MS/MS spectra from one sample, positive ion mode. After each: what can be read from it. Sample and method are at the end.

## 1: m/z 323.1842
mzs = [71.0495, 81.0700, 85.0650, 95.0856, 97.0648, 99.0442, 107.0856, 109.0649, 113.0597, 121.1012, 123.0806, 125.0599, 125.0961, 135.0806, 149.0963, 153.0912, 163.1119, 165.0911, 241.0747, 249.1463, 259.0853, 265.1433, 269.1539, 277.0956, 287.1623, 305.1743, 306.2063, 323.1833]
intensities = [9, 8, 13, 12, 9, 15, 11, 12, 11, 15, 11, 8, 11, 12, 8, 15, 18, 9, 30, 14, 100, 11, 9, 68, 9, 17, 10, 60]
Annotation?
Ion formula probably C16H28NaO5+. A better scan would help confirm this. Retention 194 s.

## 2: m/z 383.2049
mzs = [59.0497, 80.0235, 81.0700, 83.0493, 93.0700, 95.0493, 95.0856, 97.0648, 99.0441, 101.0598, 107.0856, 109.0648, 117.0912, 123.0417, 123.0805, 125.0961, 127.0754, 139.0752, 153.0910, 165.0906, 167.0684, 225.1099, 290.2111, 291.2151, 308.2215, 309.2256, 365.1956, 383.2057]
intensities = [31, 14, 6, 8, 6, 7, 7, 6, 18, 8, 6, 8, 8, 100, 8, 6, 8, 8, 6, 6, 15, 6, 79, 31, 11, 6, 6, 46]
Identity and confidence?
Ion formula probably C18H32NaO7+. Another ion of the same compound would help confirm this. (p = 0.67). Retention 195 s.
Assigned peaks: m/z 383.2057 C18H32NaO7+ (precursor); m/z 365.1956 C18H30NaO6+ loss of H2O; m/z 225.1099 C10H18NaO4+; m/z 167.0684 C7H12NaO3+; m/z 165.0906 C10H13O2+; m/z 153.0910 C9H13O2+; m/z 139.0752 C8H11O2+; m/z 127.0754 C7H11O2+; m/z 123.0417 C5H8NaO2+; m/z 117.0912 C6H13O2+; m/z 109.0648 C7H9O+; m/z 107.0856 C8H11+; m/z 101.0598 C5H9O2+; m/z 99.0441 C5H7O2+; m/z 97.0648 C6H9O+; m/z 95.0856 C7H11+; m/z 95.0493 C6H7O+; m/z 93.0700 C7H9+; m/z 83.0493 C5H7O+; m/z 81.0700 C6H9+; m/z 59.0497 C3H7O+

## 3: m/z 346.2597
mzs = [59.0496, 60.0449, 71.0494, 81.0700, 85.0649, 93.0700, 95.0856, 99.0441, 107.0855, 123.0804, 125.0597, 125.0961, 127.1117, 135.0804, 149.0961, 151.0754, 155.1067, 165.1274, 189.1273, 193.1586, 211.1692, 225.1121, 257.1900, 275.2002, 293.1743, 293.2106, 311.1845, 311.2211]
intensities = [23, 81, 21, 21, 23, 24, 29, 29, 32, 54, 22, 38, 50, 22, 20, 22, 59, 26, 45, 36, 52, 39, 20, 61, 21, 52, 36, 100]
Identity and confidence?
Ion formula probably C18H36NO5+. (p = 0.56). Retention 197 s.
Assigned peaks: m/z 311.2211 C18H31O4+ loss of H2O + NH3; m/z 293.2106 C18H29O3+ loss of 2 H2O + NH3; m/z 275.2002 C18H27O2+ loss of H9NO3; m/z 257.1900 C18H25O+ loss of H11NO4; m/z 211.1692 C13H23O2+; m/z 189.1273 C13H17O+; m/z 165.1274 C11H17O+; m/z 155.1067 C9H15O2+; m/z 151.0754 C9H11O2+; m/z 149.0961 C10H13O+; m/z 135.0804 C9H11O+; m/z 127.1117 C8H15O+; m/z 125.0597 C7H9O2+; m/z 107.0855 C8H11+; m/z 99.0441 C5H7O2+; m/z 95.0856 C7H11+; m/z 93.0700 C7H9+; m/z 85.0649 C5H9O+; m/z 81.0700 C6H9+; m/z 71.0494 C4H7O+; m/z 59.0496 C3H7O+

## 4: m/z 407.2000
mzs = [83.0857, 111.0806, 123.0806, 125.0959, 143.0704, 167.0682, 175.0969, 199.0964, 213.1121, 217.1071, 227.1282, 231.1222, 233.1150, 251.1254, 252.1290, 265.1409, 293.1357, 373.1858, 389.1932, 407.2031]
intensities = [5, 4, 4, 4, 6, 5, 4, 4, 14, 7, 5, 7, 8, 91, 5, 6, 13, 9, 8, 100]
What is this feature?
Low-mass fragments fit 143.0704 C7H11O3+, 83.0857 C6H11+. Formula: undetermined. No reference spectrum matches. Retention 198 s.

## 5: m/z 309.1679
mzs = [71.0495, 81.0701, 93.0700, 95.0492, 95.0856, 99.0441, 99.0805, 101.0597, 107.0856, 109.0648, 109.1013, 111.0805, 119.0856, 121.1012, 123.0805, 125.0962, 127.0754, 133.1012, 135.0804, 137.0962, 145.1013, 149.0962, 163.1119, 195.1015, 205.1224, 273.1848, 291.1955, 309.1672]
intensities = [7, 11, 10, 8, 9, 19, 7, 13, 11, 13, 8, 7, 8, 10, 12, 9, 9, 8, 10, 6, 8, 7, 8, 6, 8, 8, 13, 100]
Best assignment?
Ion formula probably C15H26NaO5+. Another ion of the same compound would help confirm this. (p = 0.76). Retention 189 s.
Assigned peaks: m/z 309.1672 C15H26NaO5+ (precursor); m/z 205.1224 C13H17O2+; m/z 195.1015 C11H15O3+; m/z 163.1119 C11H15O+; m/z 149.0962 C10H13O+; m/z 145.1013 C11H13+; m/z 137.0962 C9H13O+; m/z 135.0804 C9H11O+; m/z 127.0754 C7H11O2+; m/z 119.0856 C9H11+; m/z 111.0805 C7H11O+; m/z 109.1013 C8H13+; m/z 109.0648 C7H9O+; m/z 107.0856 C8H11+; m/z 101.0597 C5H9O2+; m/z 99.0805 C6H11O+; m/z 99.0441 C5H7O2+; m/z 95.0856 C7H11+; m/z 95.0492 C6H7O+; m/z 93.0700 C7H9+; m/z 81.0701 C6H9+; m/z 71.0495 C4H7O+

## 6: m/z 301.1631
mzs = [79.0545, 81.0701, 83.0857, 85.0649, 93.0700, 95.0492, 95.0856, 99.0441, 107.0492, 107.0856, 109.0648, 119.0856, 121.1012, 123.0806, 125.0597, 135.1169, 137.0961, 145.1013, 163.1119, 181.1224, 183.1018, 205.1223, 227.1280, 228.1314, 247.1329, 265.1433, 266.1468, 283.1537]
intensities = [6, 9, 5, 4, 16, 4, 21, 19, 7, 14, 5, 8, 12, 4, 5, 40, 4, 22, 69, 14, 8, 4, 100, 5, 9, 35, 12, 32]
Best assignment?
Ion formula probably C15H25O6+. Another ion of the same compound would help confirm this. (p = 0.78). Retention 189 s.
Assigned peaks: m/z 283.1537 C15H23O5+ loss of H2O; m/z 265.1433 C15H21O4+ loss of 2 H2O; m/z 247.1329 C15H19O3+ loss of 3 H2O; m/z 227.1280 C12H19O4+ loss of C3H6O2; m/z 205.1223 C13H17O2+ loss of C2H8O4; m/z 183.1018 C10H15O3+; m/z 181.1224 C11H17O2+; m/z 163.1119 C11H15O+; m/z 145.1013 C11H13+; m/z 137.0961 C9H13O+; m/z 135.1169 C10H15+; m/z 125.0597 C7H9O2+; m/z 119.0856 C9H11+; m/z 109.0648 C7H9O+; m/z 107.0856 C8H11+; m/z 107.0492 C7H7O+; m/z 99.0441 C5H7O2+; m/z 95.0856 C7H11+; m/z 95.0492 C6H7O+; m/z 93.0700 C7H9+; m/z 85.0649 C5H9O+; m/z 83.0857 C6H11+; m/z 81.0701 C6H9+; m/z 79.0545 C6H7+

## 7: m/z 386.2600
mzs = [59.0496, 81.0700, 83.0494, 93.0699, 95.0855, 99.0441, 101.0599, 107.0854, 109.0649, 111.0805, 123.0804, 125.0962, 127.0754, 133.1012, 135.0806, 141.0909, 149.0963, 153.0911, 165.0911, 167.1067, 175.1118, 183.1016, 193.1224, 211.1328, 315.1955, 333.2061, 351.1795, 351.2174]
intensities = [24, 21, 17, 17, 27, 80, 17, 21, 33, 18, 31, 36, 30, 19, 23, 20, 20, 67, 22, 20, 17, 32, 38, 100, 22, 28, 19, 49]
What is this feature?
Low-mass fragments fit 149.0963 C10H13O+, 135.0806 C9H11O+, 111.0805 C7H11O+, 109.0649 C7H9O+, 107.0854 C8H11+, 101.0599 C5H9O2+, 95.0855 C7H11+, 93.0699 C7H9+, 83.0494 C5H7O+, 81.0700 C6H9+, 59.0496 C3H7O+. Formula: undetermined. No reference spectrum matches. Retention 196 s.

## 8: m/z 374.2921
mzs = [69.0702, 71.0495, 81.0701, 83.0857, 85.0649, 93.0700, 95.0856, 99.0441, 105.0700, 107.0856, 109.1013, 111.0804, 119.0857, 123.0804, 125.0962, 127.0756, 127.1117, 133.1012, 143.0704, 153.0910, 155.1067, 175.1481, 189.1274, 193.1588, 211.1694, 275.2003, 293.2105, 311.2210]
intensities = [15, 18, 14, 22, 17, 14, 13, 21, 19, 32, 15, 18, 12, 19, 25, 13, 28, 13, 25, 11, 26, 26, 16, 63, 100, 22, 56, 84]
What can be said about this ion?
Low-mass fragments fit 143.0704 C7H11O3+, 127.0756 C7H11O2+, 119.0857 C9H11+, 109.1013 C8H13+, 107.0856 C8H11+, 105.0700 C8H9+, 95.0856 C7H11+, 93.0700 C7H9+, 85.0649 C5H9O+, 83.0857 C6H11+, 81.0701 C6H9+, 71.0495 C4H7O+, 69.0702 C5H9+. Formula: undetermined. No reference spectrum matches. Retention 198 s.

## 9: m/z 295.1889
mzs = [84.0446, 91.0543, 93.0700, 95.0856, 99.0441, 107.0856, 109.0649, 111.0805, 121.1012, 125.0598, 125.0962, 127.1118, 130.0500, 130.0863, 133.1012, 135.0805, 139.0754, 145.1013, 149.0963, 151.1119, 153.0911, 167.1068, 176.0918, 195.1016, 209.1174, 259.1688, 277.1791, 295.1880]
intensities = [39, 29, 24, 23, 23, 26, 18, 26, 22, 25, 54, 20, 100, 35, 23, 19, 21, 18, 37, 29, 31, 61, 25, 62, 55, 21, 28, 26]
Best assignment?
Composition C17H27O4+; not identified further. (p = 0.99). Retention 194 s.
Assigned peaks: m/z 295.1880 C17H27O4+ (precursor); m/z 277.1791 C17H25O3+ loss of H2O; m/z 259.1688 C17H23O2+ loss of 2 H2O; m/z 209.1174 C12H17O3+ loss of C5H10O; m/z 195.1016 C11H15O3+; m/z 167.1068 C10H15O2+; m/z 153.0911 C9H13O2+; m/z 151.1119 C10H15O+; m/z 149.0963 C10H13O+; m/z 145.1013 C11H13+; m/z 139.0754 C8H11O2+; m/z 135.0805 C9H11O+; m/z 127.1118 C8H15O+; m/z 125.0598 C7H9O2+; m/z 111.0805 C7H11O+; m/z 109.0649 C7H9O+; m/z 107.0856 C8H11+; m/z 99.0441 C5H7O2+; m/z 95.0856 C7H11+; m/z 93.0700 C7H9+; m/z 91.0543 C7H7+

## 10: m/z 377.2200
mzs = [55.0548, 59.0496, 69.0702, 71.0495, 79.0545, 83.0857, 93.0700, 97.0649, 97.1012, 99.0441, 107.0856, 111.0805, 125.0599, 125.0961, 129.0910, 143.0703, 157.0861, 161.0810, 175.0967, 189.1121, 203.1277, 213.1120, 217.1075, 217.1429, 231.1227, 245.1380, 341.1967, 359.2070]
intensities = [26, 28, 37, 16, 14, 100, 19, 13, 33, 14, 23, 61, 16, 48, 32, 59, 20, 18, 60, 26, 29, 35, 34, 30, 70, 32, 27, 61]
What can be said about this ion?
Low-mass fragments fit 157.0861 C8H13O3+, 125.0599 C7H9O2+, 107.0856 C8H11+, 99.0441 C5H7O2+, 97.1012 C7H13+, 97.0649 C6H9O+, 93.0700 C7H9+, 83.0857 C6H11+, 79.0545 C6H7+, 71.0495 C4H7O+, 69.0702 C5H9+, 59.0496 C3H7O+, 55.0548 C4H7+. Ranked ion formulas (unconfirmed): C19H29N4O4+, score 0.10; C22H30N2NaO2+, score 0.08. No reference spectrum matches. Retention 200 s.

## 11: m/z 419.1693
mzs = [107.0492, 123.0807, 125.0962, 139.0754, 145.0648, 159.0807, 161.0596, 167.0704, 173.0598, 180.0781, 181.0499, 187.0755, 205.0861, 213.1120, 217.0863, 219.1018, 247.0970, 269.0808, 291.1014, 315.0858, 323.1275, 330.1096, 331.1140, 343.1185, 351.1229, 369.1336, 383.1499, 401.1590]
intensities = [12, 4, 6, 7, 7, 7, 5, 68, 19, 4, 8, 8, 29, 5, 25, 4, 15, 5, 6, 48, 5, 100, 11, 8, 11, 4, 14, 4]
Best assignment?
Likely syringaresinol, COc1cc(C2OCC3C(c4cc(OC)c(O)c(OC)c4)OCC23)cc(OC)c1O or a close isomer (C22H26O8, [M+H]+). (p = 0.79). Retention 198 s.
Assigned peaks: m/z 401.1590 C22H25O7+ loss of H2O; m/z 383.1499 C22H23O6+ loss of 2 H2O; m/z 369.1336 C21H21O6+ loss of CH6O2; m/z 351.1229 C21H19O5+ loss of CH8O3; m/z 343.1185 C19H19O6+ loss of C3H8O2; m/z 330.1096 C18H18O6+•; m/z 323.1275 C20H19O4+ loss of C2H8O4; m/z 315.0858 C17H15O6+; m/z 291.1014 C19H15O3+; m/z 269.0808 C16H13O4+; m/z 247.0970 C14H15O4+; m/z 219.1018 C13H15O3+; m/z 217.0863 C13H13O3+; m/z 213.1120 C11H17O4+; m/z 205.0861 C12H13O3+; m/z 187.0755 C12H11O2+; m/z 181.0499 C9H9O4+; m/z 173.0598 C11H9O2+; m/z 167.0704 C9H11O3+; m/z 161.0596 C10H9O2+; m/z 159.0807 C11H11O+; m/z 145.0648 C10H9O+; m/z 139.0754 C8H11O2+; m/z 107.0492 C7H7O+
Possible structures for C22H26O8 [M+H]+ (probability): 33% syringaresinol, COc1cc(C2OCC3C(c4cc(OC)c(O)c(OC)c4)OCC23)cc(OC)c1O; 67% something else

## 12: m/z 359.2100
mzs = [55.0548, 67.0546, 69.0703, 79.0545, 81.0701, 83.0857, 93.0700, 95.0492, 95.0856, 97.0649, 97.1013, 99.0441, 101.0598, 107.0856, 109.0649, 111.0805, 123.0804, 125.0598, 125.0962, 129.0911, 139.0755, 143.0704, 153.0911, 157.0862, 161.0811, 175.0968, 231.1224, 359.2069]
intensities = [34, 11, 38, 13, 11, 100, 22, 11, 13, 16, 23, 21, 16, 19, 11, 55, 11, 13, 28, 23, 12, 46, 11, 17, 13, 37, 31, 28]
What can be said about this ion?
Low-mass fragments fit 157.0862 C8H13O3+, 125.0598 C7H9O2+, 111.0805 C7H11O+, 109.0649 C7H9O+, 107.0856 C8H11+, 101.0598 C5H9O2+, 97.1013 C7H13+, 97.0649 C6H9O+, 95.0856 C7H11+, 95.0492 C6H7O+, 93.0700 C7H9+, 83.0857 C6H11+, 81.0701 C6H9+, 79.0545 C6H7+, 69.0703 C5H9+, 67.0546 C5H7+, 55.0548 C4H7+. Formula: undetermined. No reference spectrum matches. Retention 199 s.

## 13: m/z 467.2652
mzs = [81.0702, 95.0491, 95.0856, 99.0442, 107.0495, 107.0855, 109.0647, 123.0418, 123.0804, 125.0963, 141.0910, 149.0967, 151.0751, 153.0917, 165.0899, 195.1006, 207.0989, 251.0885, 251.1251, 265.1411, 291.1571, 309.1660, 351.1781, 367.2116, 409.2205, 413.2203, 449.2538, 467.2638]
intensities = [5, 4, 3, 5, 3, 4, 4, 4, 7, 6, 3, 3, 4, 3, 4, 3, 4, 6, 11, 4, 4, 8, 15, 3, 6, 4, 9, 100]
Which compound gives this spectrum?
Neutral losses: H2O to 449.2538. Low-mass fragments fit 153.0917 C9H13O2+, 149.0967 C10H13O+, 107.0855 C8H11+, 107.0495 C7H7O+, 99.0442 C5H7O2+, 95.0856 C7H11+, 81.0702 C6H9+. Formula: undetermined. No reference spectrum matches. Retention 195 s.

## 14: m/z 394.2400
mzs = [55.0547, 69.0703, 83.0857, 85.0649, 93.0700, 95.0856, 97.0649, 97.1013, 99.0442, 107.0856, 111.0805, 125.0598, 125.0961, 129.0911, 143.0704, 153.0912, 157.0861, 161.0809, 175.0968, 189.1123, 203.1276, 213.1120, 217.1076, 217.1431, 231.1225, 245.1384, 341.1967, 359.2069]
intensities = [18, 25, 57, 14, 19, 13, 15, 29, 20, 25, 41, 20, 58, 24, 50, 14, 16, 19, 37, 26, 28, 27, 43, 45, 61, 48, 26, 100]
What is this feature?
Low-mass fragments fit 157.0861 C8H13O3+, 143.0704 C7H11O3+, 125.0598 C7H9O2+, 111.0805 C7H11O+, 107.0856 C8H11+, 99.0442 C5H7O2+, 97.1013 C7H13+, 97.0649 C6H9O+, 95.0856 C7H11+, 93.0700 C7H9+, 85.0649 C5H9O+, 83.0857 C6H11+, 69.0703 C5H9+, 55.0547 C4H7+. Formula: undetermined. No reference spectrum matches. Retention 200 s.

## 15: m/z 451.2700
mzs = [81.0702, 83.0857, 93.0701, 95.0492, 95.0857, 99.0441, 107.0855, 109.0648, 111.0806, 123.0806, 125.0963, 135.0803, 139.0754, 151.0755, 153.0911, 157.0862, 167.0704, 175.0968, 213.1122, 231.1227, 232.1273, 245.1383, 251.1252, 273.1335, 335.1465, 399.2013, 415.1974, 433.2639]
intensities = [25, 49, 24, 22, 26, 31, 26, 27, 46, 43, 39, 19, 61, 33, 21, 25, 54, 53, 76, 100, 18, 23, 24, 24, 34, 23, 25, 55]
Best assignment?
Low-mass fragments fit 157.0862 C8H13O3+, 111.0806 C7H11O+, 107.0855 C8H11+, 99.0441 C5H7O2+, 95.0857 C7H11+, 93.0701 C7H9+, 83.0857 C6H11+, 81.0702 C6H9+. Ranked ion formulas (unconfirmed): C25H39O7+, score 0.37. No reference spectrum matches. Retention 191 s.

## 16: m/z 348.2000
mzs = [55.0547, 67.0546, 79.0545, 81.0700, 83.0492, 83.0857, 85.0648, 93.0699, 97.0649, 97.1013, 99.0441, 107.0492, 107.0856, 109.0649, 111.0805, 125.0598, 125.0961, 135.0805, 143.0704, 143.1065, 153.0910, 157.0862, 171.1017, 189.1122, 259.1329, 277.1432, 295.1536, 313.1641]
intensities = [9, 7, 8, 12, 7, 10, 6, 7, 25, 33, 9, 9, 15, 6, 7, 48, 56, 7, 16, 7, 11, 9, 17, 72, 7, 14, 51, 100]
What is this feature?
Ion formula probably C16H30NO7+. Retention 199 s.
Assigned peaks: m/z 313.1641 C16H25O6+ loss of H2O + NH3; m/z 295.1536 C16H23O5+ loss of 2 H2O + NH3; m/z 277.1432 C16H21O4+ loss of H9NO3; m/z 259.1329 C16H19O3+ loss of H11NO4; m/z 189.1122 C9H17O4+; m/z 171.1017 C9H15O3+; m/z 157.0862 C8H13O3+; m/z 153.0910 C9H13O2+; m/z 143.1065 C8H15O2+; m/z 143.0704 C7H11O3+; m/z 135.0805 C9H11O+; m/z 125.0598 C7H9O2+; m/z 111.0805 C7H11O+; m/z 109.0649 C7H9O+; m/z 107.0856 C8H11+; m/z 107.0492 C7H7O+; m/z 99.0441 C5H7O2+; m/z 97.1013 C7H13+; m/z 97.0649 C6H9O+; m/z 93.0699 C7H9+; m/z 85.0648 C5H9O+; m/z 83.0857 C6H11+; m/z 83.0492 C5H7O+; m/z 81.0700 C6H9+; m/z 79.0545 C6H7+; m/z 67.0546 C5H7+; m/z 55.0547 C4H7+

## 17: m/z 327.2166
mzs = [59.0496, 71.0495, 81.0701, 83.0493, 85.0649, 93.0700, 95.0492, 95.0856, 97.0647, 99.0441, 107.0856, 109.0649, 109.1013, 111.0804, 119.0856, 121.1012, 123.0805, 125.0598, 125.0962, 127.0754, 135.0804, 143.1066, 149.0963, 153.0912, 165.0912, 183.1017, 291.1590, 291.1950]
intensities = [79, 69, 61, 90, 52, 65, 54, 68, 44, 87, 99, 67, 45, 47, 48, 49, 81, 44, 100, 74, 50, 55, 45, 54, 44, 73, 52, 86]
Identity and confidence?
C18H31O5+; most likely C18H30O5 as [M+H]+. No structure assigned. (p = 0.85). Retention 194 s.
Assigned peaks: m/z 291.1950 C18H27O3+ loss of 2 H2O; m/z 183.1017 C10H15O3+; m/z 165.0912 C10H13O2+; m/z 153.0912 C9H13O2+; m/z 149.0963 C10H13O+; m/z 143.1066 C8H15O2+; m/z 135.0804 C9H11O+; m/z 127.0754 C7H11O2+; m/z 125.0598 C7H9O2+; m/z 119.0856 C9H11+; m/z 111.0804 C7H11O+; m/z 109.1013 C8H13+; m/z 109.0649 C7H9O+; m/z 107.0856 C8H11+; m/z 99.0441 C5H7O2+; m/z 97.0647 C6H9O+; m/z 95.0856 C7H11+; m/z 95.0492 C6H7O+; m/z 93.0700 C7H9+; m/z 85.0649 C5H9O+; m/z 83.0493 C5H7O+; m/z 81.0701 C6H9+; m/z 71.0495 C4H7O+; m/z 59.0496 C3H7O+

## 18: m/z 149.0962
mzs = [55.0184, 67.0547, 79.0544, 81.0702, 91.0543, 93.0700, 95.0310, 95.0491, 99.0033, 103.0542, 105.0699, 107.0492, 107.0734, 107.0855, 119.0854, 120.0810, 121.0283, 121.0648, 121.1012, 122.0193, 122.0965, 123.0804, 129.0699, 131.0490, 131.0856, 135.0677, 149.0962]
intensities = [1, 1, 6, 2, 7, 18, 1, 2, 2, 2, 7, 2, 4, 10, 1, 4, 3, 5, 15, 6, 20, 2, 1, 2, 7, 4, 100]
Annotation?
Neutral losses: H2O to 131.0856, C2H4 to 121.0648, C2H2O to 107.0855, C2H6O to 103.0542. Low-mass fragments fit 131.0856 C10H11+, 120.0810 C8H10N+, 119.0854 C9H11+, 107.0855 C8H11+, 105.0699 C8H9+, 103.0542 C8H7+, 93.0700 C7H9+, 91.0543 C7H7+, 81.0702 C6H9+, 79.0544 C6H7+, 67.0547 C5H7+, 55.0184 C3H3O+. Formula: undetermined. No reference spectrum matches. Retention 200 s.

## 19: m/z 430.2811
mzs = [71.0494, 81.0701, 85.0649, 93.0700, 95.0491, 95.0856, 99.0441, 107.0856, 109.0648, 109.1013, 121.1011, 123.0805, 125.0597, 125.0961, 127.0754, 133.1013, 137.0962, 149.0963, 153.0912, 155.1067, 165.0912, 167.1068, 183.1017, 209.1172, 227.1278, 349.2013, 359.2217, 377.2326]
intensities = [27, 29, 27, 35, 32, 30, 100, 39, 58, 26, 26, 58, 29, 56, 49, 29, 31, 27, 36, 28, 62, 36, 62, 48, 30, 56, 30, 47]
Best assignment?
C22H40NO7+; most likely C22H36O7 as [M+NH4]+. No structure assigned. A better scan would help confirm this. (p = 0.86). Retention 201 s.
Assigned peaks: m/z 377.2326 C22H33O5+ loss of 2 H2O + NH3; m/z 359.2217 C22H31O4+ loss of H9NO3; m/z 349.2013 C20H29O5+ loss of C2H11NO2; m/z 227.1278 C12H19O4+; m/z 209.1172 C12H17O3+; m/z 183.1017 C10H15O3+; m/z 167.1068 C10H15O2+; m/z 165.0912 C10H13O2+; m/z 155.1067 C9H15O2+; m/z 153.0912 C9H13O2+; m/z 149.0963 C10H13O+; m/z 137.0962 C9H13O+; m/z 127.0754 C7H11O2+; m/z 125.0597 C7H9O2+; m/z 109.1013 C8H13+; m/z 109.0648 C7H9O+; m/z 107.0856 C8H11+; m/z 99.0441 C5H7O2+; m/z 95.0856 C7H11+; m/z 95.0491 C6H7O+; m/z 93.0700 C7H9+; m/z 85.0649 C5H9O+; m/z 81.0701 C6H9+; m/z 71.0494 C4H7O+

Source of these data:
Species: Homo sapiens
MS platform: Q Exactive
Clinical group: healthy
Method: C18 positive ESI, Q Exactive
Extract: ethanol-water (9:1)
Material: vagina
Title: Amerindians UrbanizationGradient
